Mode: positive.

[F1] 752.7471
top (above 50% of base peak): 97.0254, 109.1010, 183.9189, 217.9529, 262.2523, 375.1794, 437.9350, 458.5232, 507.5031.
Tentative composition C48H98NO4+. tR 1728 s.

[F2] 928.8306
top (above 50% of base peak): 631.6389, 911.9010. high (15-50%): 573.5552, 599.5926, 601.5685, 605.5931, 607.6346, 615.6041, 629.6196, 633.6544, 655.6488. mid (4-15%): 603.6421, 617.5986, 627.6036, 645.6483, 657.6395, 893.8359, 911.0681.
Ion formula C59H110NO6+; adduct and structure open. tR 1725 s.

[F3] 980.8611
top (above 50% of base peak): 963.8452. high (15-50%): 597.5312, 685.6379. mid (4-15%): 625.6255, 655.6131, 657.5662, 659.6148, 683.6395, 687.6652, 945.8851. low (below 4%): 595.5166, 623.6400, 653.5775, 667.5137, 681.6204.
Tentative composition C63H114NO6+. tR 1723 s.

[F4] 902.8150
top (above 50% of base peak): 603.5513 [C36H75O6+]. high (15-50%): 605.5772, 885.8472. mid (4-15%): 589.5484, 601.5698, 617.6585 [C43H85O+], 629.5900, 884.8141. low (below 4%): 604.2565, 607.6130, 631.5515.
C57H108NO6+; most likely C57H104O6 as [M+NH4]+. No structure assigned. Confidence 0.73. tR 1725 s.

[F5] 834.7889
top (above 50% of base peak): 430.4397 [C30H56N+]. high (15-50%): 566.6243 [C38H80NO+]. mid (4-15%): 95.0854 [C7H11+], 97.1004 [C7H13+], 129.0809, 141.1603, 238.8252, 269.1237, 416.4246 [C29H54N+], 499.5144, 510.5592 [C34H72NO+], 538.5971, 594.6603, 816.8029. low (below 4%): 204.9749, 213.1102, 472.9729, 622.5171.
Ion formula C53H104NO5+; adduct and structure open. This scan alone may not settle the call. Confidence 0.94. tR 1729 s.

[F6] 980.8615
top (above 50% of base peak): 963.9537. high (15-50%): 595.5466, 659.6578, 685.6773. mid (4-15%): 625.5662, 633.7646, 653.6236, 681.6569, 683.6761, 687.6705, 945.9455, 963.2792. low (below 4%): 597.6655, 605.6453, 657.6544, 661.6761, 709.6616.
Tentative composition C63H114NO6+. tR 1732 s.

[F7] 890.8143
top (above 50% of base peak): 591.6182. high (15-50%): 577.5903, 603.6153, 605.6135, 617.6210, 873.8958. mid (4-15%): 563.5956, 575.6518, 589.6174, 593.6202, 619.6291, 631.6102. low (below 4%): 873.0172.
Ion formula C56H108NO6+; adduct and structure open. This scan alone may not settle the call. tR 1722 s.

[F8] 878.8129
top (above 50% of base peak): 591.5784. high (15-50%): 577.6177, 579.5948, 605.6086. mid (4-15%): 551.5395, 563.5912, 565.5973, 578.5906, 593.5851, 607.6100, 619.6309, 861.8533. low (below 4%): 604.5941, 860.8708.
Tentative composition C55H108NO6+. This scan alone may not settle the call. tR 1723 s.

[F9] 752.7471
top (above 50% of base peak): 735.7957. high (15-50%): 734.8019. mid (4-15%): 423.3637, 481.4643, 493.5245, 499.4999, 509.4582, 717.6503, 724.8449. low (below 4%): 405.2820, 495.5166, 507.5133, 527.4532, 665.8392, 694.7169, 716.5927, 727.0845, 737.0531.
Tentative composition C48H98NO4+. This scan alone may not settle the call. tR 1728 s.

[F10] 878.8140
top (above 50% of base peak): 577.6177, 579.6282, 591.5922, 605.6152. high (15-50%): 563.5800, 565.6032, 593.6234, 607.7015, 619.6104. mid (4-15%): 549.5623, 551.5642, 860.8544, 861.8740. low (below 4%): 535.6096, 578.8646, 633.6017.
Tentative composition C55H108NO6+. tR 1732 s.

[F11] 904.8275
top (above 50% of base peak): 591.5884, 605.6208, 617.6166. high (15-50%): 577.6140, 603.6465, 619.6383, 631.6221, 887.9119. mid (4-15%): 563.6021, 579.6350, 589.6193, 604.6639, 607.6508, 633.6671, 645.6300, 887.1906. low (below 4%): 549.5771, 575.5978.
Tentative composition C57H110NO6+. This scan alone may not settle the call. tR 1727 s.

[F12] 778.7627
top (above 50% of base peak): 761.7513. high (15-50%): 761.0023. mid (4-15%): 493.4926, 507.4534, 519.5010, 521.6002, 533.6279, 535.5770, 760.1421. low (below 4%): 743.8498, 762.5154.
Tentative composition C50H100NO4+. Some main peaks are unassigned, so the spectrum may be mixed. tR 1731 s.

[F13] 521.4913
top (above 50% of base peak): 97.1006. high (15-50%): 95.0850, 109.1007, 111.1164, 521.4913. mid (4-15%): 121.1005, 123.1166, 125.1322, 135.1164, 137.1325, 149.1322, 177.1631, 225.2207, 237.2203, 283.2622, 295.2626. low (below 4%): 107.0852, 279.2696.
Candidate ion formulas, none certain: C34H65O3+ (95% of fragment height). Under C34H65O3+: peaks explained: 295.2626 C19H35O2+, 283.2622 C18H35O2+, 237.2203 C16H29O+, 225.2207 C15H29O+, 177.1631 C13H21+, 149.1322 C11H17+, 137.1325 C10H17+, 135.1164 C10H15+, 125.1322 C9H17+, 123.1166 C9H15+, 121.1005 C9H13+, 111.1164 C8H15+, 109.1007 C8H13+, 97.1006 C7H13+, 95.0850 C7H11+. tR 1725 s.

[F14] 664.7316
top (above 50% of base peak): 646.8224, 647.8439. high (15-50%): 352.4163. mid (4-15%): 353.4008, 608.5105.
Reads as inorganic or metal-containing ion. Confidence 0.65. tR 1730 s.

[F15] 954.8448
top (above 50% of base peak): 937.8427 [C61H111NO5+•]. high (15-50%): 597.5126 [C39H67NO3+•], 599.5630 [C40H73NO2+•], 633.6339 [C46H81+], 655.6230 [C41H83O5+], 657.6484, 659.6572. mid (4-15%): 607.6149 [C44H79+], 627.6340, 629.6693, 631.6368 [C43H83O2+], 919.8593. low (below 4%): 625.6508, 641.6469, 643.6392, 661.7369, 681.7127, 938.5912.
Tentative composition C61H112NO6+. Confidence 0.79. tR 1726 s.

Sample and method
Source given for the study: soil microbial community
Acquired on: LTQ Orbitrap Velos Pro
Study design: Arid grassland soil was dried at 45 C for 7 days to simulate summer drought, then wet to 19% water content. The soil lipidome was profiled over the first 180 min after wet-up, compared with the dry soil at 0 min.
Run details: time: 10 min after wet-up; material: arid grassland soil; treatment: rewetting with water to 19% gravimetric water; method: LC-MS/MS positive mode, reversed-phase lipidomics
Data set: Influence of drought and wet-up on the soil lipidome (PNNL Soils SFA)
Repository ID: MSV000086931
